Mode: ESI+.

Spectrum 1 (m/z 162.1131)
[60.0848,0.101] [85.0089,0.042] [85.0299,0.349] [102.0925,0.886] [C5H12NO+ (C2H4O2 lost)] [103.0399,0.738] [C4H7O3+ (C3H9N lost)]
[103.0951,0.052] [149.0462,0.044] [160.1349,0.113] [162.1127,1.000] [C7H16NO3+ (precursor)]
Result: Ion formula C7H16NO3+; adduct and structure open. This scan alone may not settle the call. Confidence 0.96. It comes off at 16 s.

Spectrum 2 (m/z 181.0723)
[81.0466,0.039] [83.0616,0.082] [C4H7N2+ (C3H2N2O2 lost)] [108.0572,0.152] [109.0432,0.029] [110.0723,0.315] [C5H8N3+ (C2HNO2 lost)]
[111.0730,0.052] [113.0355,0.119] [C4H5N2O2+ (C3H4N2 lost)] [113.9601,0.037] [122.0585,0.171] [C5H6N4+•] [123.0424,0.211]
[135.0648,0.081] [137.0784,0.086] [138.0664,1.000] [C6H8N3O+ (HNCO lost)] [139.0704,0.041] [148.0378,0.044]
[162.0905,0.052] [163.0603,0.261] [181.0726,0.584] [C7H9N4O2+ (precursor)]
Result: Best ion formula, uncertain: C7H9N4O2+. This spectrum alone may not be enough to confirm it. Confidence 0.53. It comes off at 37 s.
Chance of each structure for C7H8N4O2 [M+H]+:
- Theobromine, Cn1cnc2c1c(=O)[nH]c(=O)n2C: 0.40
- not listed: 0.60

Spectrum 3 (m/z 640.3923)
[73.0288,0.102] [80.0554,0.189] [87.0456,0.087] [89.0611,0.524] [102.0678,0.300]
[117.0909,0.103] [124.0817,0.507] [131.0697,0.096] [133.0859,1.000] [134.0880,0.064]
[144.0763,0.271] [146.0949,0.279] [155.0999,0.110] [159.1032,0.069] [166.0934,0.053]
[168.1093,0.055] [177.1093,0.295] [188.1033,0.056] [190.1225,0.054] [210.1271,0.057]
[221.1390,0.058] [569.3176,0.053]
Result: By mass alone: 159.1032 C8H15O3+, 73.0288 C3H5O2+. No formula scored well. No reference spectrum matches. It comes off at 324 s.

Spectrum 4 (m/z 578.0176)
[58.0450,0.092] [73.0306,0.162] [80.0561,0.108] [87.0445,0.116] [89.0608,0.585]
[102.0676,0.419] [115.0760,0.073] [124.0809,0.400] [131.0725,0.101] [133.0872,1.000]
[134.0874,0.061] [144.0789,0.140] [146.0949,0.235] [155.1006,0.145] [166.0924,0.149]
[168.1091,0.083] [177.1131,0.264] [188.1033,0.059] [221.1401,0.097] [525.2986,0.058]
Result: By mass alone: 133.0872 C6H13O3+, 115.0760 C6H11O2+, 89.0608 C4H9O2+, 87.0445 C4H7O2+. Often a marker: 133.0872 (polyethylene glycol unit), 89.0608 (polyethylene glycol unit); isomers are possible. No formula scored well. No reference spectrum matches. It comes off at 327 s.

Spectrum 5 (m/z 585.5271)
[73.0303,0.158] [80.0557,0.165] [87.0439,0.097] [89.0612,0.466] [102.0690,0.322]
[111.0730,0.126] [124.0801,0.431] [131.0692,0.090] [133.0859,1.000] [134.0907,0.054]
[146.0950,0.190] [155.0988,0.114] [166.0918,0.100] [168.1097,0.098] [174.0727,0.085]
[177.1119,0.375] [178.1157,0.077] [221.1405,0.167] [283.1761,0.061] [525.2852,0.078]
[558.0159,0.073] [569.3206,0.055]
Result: By mass alone: 87.0439 C4H7O2+. No formula scored well. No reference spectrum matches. It comes off at 327 s.

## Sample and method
Mass spectrometer: maXis
Run type: blank
Method: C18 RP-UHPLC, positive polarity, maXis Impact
Data set: GFOP - Food - Plate9 complex
MassIVE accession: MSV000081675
